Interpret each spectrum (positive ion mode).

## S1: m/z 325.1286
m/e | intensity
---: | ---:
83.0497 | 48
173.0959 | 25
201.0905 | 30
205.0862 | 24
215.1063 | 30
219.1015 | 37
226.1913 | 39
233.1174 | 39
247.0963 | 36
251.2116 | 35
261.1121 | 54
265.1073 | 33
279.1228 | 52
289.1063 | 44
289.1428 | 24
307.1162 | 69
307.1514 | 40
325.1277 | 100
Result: Likely formula C16H20O7 ([M+H]+, ion C16H21O7+). (p = 0.82). tR 4.7 min.
Fragment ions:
  83.0497: C5H7O+
  173.0959: C12H13O+
  201.0905: C13H13O2+
  205.0862: C12H13O3+
  215.1063: C14H15O2+
  219.1015: C13H15O3+
  233.1174: C14H17O3+ loss of C2H4O4
  247.0963: C14H15O4+ loss of C2H6O3
  261.1121: C15H17O4+ loss of CH2O2 + H2O
  265.1073: C14H17O5+ loss of C2H4O2
  279.1228: C15H19O5+ loss of CH2O2
  325.1277: C16H21O7+ (precursor)

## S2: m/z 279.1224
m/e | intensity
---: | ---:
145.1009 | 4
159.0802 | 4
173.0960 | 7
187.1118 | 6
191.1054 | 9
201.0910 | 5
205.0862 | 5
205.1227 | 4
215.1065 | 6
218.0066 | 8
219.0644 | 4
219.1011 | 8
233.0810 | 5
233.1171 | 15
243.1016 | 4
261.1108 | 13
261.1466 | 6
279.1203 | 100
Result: Mass differences fit CH2O2 to 233.1171, C2H6O to 233.0810, C2H4O2 to 219.1011, CH2O2 + H2O to 215.1065. Fragments with one fitting formula: 173.0960 C12H13O+. tR 4.8 min.

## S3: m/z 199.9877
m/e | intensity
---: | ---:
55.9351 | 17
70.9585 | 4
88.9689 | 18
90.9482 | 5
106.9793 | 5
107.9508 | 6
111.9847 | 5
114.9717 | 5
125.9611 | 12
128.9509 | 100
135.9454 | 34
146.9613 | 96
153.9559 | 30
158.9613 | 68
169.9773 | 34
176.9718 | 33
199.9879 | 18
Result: Likely inorganic or metal-containing ion. (p = 0.80). tR 4.8 min.

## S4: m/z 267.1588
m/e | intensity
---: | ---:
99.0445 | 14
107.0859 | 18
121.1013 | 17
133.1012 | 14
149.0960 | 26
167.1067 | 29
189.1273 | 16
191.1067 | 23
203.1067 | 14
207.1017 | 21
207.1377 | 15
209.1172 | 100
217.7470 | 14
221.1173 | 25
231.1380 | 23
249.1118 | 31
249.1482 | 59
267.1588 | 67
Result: Likely formula C15H22O4 ([M+H]+, ion C15H23O4+). (p = 0.81). tR 4.8 min.
Fragment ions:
  99.0445: C5H7O2+
  107.0859: C8H11+
  121.1013: C9H13+
  133.1012: C10H13+
  149.0960: C10H13O+
  167.1067: C10H15O2+
  189.1273: C13H17O+ loss of C2H6O3
  191.1067: C12H15O2+ loss of C3H8O2
  203.1067: C13H15O2+ loss of C2H8O2
  207.1017: C12H15O3+ loss of C3H8O
  207.1377: C13H19O2+ loss of C2H4O2
  209.1172: C12H17O3+ loss of C3H6O
  221.1173: C13H17O3+ loss of C2H6O
  231.1380: C15H19O2+ loss of 2 H2O
  249.1482: C15H21O3+ loss of H2O
  267.1588: C15H23O4+ (precursor)
Chance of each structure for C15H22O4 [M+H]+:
  CC1=COC2OC3(C)CCC4C(C)CCC1C24OO3: 0.42
  Deoxyartemisinin, CC1CCC2C(C)C(=O)OC3OC4(C)CCC1C32O4: 0.04
  Calamusin B, CC1C2C(=O)C(C(C)(C)O)=CC23OC1(O)CCC3C: 0.03
  none of these: 0.51

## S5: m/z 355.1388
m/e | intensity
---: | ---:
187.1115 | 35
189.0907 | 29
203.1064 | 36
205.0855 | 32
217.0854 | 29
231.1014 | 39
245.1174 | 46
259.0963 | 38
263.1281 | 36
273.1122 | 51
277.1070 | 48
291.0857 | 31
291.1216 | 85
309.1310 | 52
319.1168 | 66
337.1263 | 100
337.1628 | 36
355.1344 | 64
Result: Not annotated. tR 4.8 min.

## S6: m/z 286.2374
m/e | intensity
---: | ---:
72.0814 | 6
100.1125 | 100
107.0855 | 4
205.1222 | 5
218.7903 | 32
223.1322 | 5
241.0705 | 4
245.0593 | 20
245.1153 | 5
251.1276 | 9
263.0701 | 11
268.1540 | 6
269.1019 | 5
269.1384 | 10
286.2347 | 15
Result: Likely formula C16H31NO3 ([M+H]+, ion C16H32NO3+). (p = 0.77). tR 4.9 min.
Fragment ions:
  72.0814: C4H10N+
  100.1125: C6H14N+
  107.0855: C8H11+
  286.2347: C16H32NO3+ (precursor)

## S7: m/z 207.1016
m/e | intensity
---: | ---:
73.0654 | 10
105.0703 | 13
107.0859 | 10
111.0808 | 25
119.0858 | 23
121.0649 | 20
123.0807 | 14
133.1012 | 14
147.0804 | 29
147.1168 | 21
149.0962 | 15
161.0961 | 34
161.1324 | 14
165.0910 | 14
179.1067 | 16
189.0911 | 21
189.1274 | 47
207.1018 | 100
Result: Ion formula C12H15O3+; adduct and structure open. (p = 0.99). tR 4.9 min.
Fragment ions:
  73.0654: C4H9O+
  105.0703: C8H9+
  107.0859: C8H11+
  111.0808: C7H11O+ loss of C5H4O2
  119.0858: C9H11+ loss of C3H4O3
  121.0649: C8H9O+ loss of C4H6O2
  123.0807: C8H11O+ loss of C4H4O2
  133.1012: C10H13+ loss of C2H2O3
  147.0804: C10H11O+ loss of C2H4O2
  149.0962: C10H13O+ loss of C2H2O2
  161.0961: C11H13O+ loss of CH2O2
  165.0910: C10H13O2+ loss of C2H2O
  179.1067: C11H15O2+ loss of CO
  189.0911: C12H13O2+ loss of H2O
  207.1018: C12H15O3+ (precursor)

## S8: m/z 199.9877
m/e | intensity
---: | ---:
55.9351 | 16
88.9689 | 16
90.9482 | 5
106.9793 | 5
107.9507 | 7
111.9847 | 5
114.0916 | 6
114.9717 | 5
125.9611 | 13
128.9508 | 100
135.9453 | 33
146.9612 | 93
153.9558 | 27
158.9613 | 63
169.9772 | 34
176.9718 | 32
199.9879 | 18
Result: Likely inorganic or metal-containing ion. (p = 0.80). tR 4.9 min.

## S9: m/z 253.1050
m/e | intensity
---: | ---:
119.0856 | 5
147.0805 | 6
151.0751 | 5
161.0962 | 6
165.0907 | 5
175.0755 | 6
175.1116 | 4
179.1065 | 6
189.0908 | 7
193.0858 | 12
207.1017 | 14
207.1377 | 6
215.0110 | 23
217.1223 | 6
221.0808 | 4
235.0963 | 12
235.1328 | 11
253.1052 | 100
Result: Likely formula C11H18O5 ([M+Na]+, ion C11H18NaO5+). A better scan would help confirm this. (p = 0.73). tR 5.0 min.
Fragment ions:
  119.0856: C9H11+
  147.0805: C10H11O+
  151.0751: C9H11O2+
  161.0962: C11H13O+ loss of H5NaO4
  165.0907: C10H13O2+ loss of CH5NaO3
  175.0755: C11H11O2+ loss of H7NaO3
  179.1065: C11H15O2+ loss of H3NaO3
  193.0858: C11H13O3+ loss of H5NaO2
  253.1052: C11H18NaO5+ (precursor)

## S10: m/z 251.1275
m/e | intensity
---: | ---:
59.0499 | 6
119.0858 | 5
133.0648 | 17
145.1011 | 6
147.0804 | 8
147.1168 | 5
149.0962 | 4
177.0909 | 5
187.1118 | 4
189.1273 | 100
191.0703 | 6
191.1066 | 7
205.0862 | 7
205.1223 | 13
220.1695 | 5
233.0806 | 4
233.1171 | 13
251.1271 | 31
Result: Ion formula C14H19O4+; adduct and structure open. A better scan would help confirm this. (p = 0.98). tR 5.0 min.
Fragment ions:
  59.0499: C3H7O+
  119.0858: C9H11+
  133.0648: C9H9O+
  145.1011: C11H13+
  147.0804: C10H11O+
  147.1168: C11H15+
  149.0962: C10H13O+
  177.0909: C11H13O2+ loss of C3H6O2
  187.1118: C13H15O+ loss of CH2O2 + H2O
  189.1273: C13H17O+ loss of CH2O3
  191.0703: C11H11O3+ loss of C3H8O
  191.1066: C12H15O2+ loss of C2H4O2
  205.0862: C12H13O3+ loss of C2H6O
  205.1223: C13H17O2+ loss of CH2O2
  233.1171: C14H17O3+ loss of H2O
  251.1271: C14H19O4+ (precursor)

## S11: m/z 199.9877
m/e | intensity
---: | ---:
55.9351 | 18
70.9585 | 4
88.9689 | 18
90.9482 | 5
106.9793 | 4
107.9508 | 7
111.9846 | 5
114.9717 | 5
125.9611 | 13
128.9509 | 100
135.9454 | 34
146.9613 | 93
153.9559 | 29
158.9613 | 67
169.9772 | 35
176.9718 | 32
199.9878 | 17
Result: Likely inorganic or metal-containing ion. (p = 0.80). tR 5.0 min.

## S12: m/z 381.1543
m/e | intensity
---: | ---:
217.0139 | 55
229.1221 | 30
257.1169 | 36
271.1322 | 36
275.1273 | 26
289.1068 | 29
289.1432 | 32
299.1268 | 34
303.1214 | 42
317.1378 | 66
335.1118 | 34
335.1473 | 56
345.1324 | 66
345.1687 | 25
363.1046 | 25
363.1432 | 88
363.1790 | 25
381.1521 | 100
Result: Not annotated. tR 5.1 min.

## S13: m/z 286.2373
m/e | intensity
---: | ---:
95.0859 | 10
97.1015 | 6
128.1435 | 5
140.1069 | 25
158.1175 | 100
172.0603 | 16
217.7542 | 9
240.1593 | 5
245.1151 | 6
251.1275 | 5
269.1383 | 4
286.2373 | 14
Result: Ion formula C16H32NO3+; adduct and structure open. A better scan would help confirm this. (p = 0.96). tR 5.1 min.
Fragment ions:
  95.0859: C7H11+
  97.1015: C7H13+
  128.1435: C8H18N+
  140.1069: C8H14NO+
  158.1175: C8H16NO2+
  286.2373: C16H32NO3+ (precursor)

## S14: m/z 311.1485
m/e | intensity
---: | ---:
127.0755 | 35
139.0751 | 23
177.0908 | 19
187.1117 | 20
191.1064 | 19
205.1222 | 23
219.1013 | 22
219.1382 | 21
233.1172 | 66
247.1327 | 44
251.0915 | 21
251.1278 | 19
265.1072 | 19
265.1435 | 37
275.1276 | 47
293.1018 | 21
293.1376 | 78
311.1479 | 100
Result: Likely formula C16H22O6 ([M+H]+, ion C16H23O6+). (p = 0.95). tR 5.2 min.
Fragment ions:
  127.0755: C7H11O2+
  139.0751: C8H11O2+
  177.0908: C11H13O2+
  187.1117: C13H15O+
  191.1064: C12H15O2+
  205.1222: C13H17O2+
  219.1013: C13H15O3+ loss of C3H8O3
  219.1382: C14H19O2+ loss of C2H4O4
  233.1172: C14H17O3+ loss of C2H6O3
  247.1327: C15H19O3+ loss of CH2O2 + H2O
  251.0915: C13H15O5+ loss of C3H8O
  251.1278: C14H19O4+ loss of C2H4O2
  265.1072: C14H17O5+ loss of C2H6O
  265.1435: C15H21O4+ loss of CH2O2
  275.1276: C16H19O4+ loss of 2 H2O
  311.1479: C16H23O6+ (precursor)

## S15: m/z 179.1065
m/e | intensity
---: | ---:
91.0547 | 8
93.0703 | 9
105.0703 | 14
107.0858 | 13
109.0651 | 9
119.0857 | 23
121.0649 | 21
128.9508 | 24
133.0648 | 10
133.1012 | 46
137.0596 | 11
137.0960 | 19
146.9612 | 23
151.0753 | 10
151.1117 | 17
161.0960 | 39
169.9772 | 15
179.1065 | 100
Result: Likely formula C11H14O2 ([M+H]+, ion C11H15O2+). (p = 0.75). tR 5.2 min.
Fragment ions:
  91.0547: C7H7+ loss of C4H8O2
  93.0703: C7H9+ loss of C4H6O2
  105.0703: C8H9+ loss of C3H6O2
  107.0858: C8H11+ loss of C3H4O2
  109.0651: C7H9O+ loss of C4H6O
  119.0857: C9H11+ loss of C2H4O2
  121.0649: C8H9O+ loss of C3H6O
  133.0648: C9H9O+ loss of C2H6O
  133.1012: C10H13+ loss of CH2O2
  137.0596: C8H9O2+ loss of C3H6
  137.0960: C9H13O+ loss of C2H2O
  151.0753: C9H11O2+ loss of C2H4
  151.1117: C10H15O+ loss of CO
  161.0960: C11H13O+ loss of H2O
  179.1065: C11H15O2+ (precursor)
Chance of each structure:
  Loliolide, CC1(C)CC(O)CC2(C)OC(=O)C=C12 as [M+H-H2O]+: 0.19
  4a,7-dimethyl-6,8a-dihydro-5H-chromen-2-one, CC1=CC2OC(=O)C=CC2(C)CC1 as [M+H]+: 0.04
  none of these: 0.77

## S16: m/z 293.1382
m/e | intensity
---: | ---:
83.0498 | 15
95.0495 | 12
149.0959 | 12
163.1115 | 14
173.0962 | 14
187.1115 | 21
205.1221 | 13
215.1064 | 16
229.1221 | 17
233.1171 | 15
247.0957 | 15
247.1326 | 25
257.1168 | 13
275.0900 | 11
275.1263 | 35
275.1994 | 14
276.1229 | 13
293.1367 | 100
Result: Mass differences fit 2 H2O to 257.1168, CH2O2 to 247.1326, C2H4O2 to 233.1171, CH2O2 + H2O to 229.1221. Fragments with one fitting formula: 163.1115 C11H15O+, 149.0959 C10H13O+, 95.0495 C6H7O+. tR 5.2 min.

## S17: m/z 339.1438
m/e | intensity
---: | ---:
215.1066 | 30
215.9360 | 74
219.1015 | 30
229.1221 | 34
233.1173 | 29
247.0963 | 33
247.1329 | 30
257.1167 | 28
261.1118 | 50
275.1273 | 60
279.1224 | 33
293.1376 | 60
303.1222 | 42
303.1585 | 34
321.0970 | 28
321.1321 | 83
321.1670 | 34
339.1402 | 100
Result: Mass differences fit C2H4O2 to 279.1224, CH2O2 + H2O to 275.1273. tR 5.2 min.

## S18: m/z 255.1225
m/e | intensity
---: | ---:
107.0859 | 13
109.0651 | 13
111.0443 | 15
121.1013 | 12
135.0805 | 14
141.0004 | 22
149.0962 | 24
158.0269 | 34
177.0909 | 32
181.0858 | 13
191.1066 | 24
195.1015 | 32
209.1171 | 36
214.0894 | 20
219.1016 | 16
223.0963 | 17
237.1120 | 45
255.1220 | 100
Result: Likely formula C13H18O5 ([M+H]+, ion C13H19O5+). (p = 0.83). tR 5.3 min.
Fragment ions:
  107.0859: C8H11+
  109.0651: C7H9O+
  111.0443: C6H7O2+
  121.1013: C9H13+
  135.0805: C9H11O+
  149.0962: C10H13O+
  177.0909: C11H13O2+ loss of C2H6O3
  181.0858: C10H13O3+ loss of C3H6O2
  191.1066: C12H15O2+ loss of CH2O2 + H2O
  195.1015: C11H15O3+ loss of C2H4O2
  209.1171: C12H17O3+ loss of CH2O2
  219.1016: C13H15O3+ loss of 2 H2O
  223.0963: C12H15O4+ loss of CH4O
  237.1120: C13H17O4+ loss of H2O
  255.1220: C13H19O5+ (precursor)

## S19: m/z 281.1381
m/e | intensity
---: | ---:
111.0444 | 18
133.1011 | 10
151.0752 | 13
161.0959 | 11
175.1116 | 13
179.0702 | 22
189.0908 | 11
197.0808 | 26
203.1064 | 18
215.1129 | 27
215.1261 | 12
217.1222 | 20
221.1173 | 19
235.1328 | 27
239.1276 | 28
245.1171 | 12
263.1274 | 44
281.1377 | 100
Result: Likely formula C15H20O5 ([M+H]+, ion C15H21O5+). (p = 0.80). tR 5.3 min.
Fragment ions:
  111.0444: C6H7O2+
  133.1011: C10H13+
  151.0752: C9H11O2+
  161.0959: C11H13O+
  175.1116: C12H15O+
  179.0702: C10H11O3+
  189.0908: C12H13O2+ loss of C3H8O3
  197.0808: C10H13O4+ loss of C5H8O
  203.1064: C13H15O2+ loss of C2H6O3
  217.1222: C14H17O2+ loss of CH2O2 + H2O
  221.1173: C13H17O3+ loss of C2H4O2
  235.1328: C14H19O3+ loss of CH2O2
  239.1276: C13H19O4+ loss of C2H2O
  245.1171: C15H17O3+ loss of 2 H2O
  263.1274: C15H19O4+ loss of H2O
  281.1377: C15H21O5+ (precursor)

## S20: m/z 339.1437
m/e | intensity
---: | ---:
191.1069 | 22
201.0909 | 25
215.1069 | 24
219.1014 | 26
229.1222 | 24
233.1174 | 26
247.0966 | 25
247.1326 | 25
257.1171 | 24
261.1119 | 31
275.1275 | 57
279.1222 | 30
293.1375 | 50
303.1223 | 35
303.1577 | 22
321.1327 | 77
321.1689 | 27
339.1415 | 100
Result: Mass differences fit 2 H2O to 303.1223, C2H4O2 to 279.1222, CH2O2 + H2O to 275.1275. tR 5.3 min.

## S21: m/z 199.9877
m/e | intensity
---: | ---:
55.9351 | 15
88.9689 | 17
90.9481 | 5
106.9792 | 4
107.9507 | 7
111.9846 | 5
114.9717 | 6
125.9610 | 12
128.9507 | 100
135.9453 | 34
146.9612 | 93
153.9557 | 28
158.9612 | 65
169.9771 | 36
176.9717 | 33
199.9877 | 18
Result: Likely inorganic or metal-containing ion. (p = 0.80). tR 5.4 min.

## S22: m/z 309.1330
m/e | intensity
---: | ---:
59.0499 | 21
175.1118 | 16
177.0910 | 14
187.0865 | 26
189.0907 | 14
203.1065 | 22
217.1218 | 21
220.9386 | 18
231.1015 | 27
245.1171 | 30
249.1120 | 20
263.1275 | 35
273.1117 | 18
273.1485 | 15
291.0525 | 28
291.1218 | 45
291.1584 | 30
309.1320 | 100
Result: Likely formula C16H20O6 ([M+H]+, ion C16H21O6+). (p = 0.90). tR 5.4 min.
Fragment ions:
  59.0499: C3H7O+
  175.1118: C12H15O+
  177.0910: C11H13O2+
  189.0907: C12H13O2+
  203.1065: C13H15O2+
  217.1218: C14H17O2+ loss of C2H4O4
  231.1015: C14H15O3+ loss of C2H6O3
  245.1171: C15H17O3+ loss of CH2O2 + H2O
  249.1120: C14H17O4+ loss of C2H4O2
  263.1275: C15H19O4+ loss of CH2O2
  273.1117: C16H17O4+ loss of 2 H2O
  309.1320: C16H21O6+ (precursor)

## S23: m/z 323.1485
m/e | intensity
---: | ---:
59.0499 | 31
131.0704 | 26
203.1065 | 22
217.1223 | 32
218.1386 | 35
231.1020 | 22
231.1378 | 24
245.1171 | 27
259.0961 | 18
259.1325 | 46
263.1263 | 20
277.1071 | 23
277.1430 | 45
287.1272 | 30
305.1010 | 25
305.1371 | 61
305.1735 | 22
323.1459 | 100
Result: Mass differences fit 2 H2O to 287.1272, CH2O2 to 277.1430, C2H6O to 277.1071, CH2O2 + H2O to 259.1325. Fragments with one fitting formula: 131.0704 C6H11O3+. tR 5.4 min.

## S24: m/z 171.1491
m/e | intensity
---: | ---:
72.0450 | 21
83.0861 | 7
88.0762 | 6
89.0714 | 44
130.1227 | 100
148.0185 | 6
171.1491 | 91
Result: Ion formula C9H19N2O+; adduct and structure open. A better scan would help confirm this. (p = 0.98). tR 5.4 min.
Fragment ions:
  72.0450: C3H6NO+ loss of C6H13N
  83.0861: C6H11+ loss of C3H8N2O
  88.0762: C4H10NO+ loss of C5H9N
  89.0714: C3H9N2O+ loss of C6H10
  130.1227: C7H16NO+ loss of C2H3N
  171.1491: C9H19N2O+ (precursor)

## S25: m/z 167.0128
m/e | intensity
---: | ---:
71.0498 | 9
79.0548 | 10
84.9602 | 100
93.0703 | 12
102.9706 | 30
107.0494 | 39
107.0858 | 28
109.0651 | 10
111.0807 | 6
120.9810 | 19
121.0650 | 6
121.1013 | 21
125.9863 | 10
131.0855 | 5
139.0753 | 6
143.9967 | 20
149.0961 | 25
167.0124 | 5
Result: Reads as calcium adduct ion (CaC5H7N2O2+). (p = 0.54). tR 5.5 min.

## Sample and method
Source given for the study: environmental samples
Preparation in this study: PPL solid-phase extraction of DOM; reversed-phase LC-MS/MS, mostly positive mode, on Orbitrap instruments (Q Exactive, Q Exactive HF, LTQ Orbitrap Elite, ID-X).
Method: laboratory 8
Extract: PPL solid-phase extraction
Material: algae extract 45% in marine DOM
Title: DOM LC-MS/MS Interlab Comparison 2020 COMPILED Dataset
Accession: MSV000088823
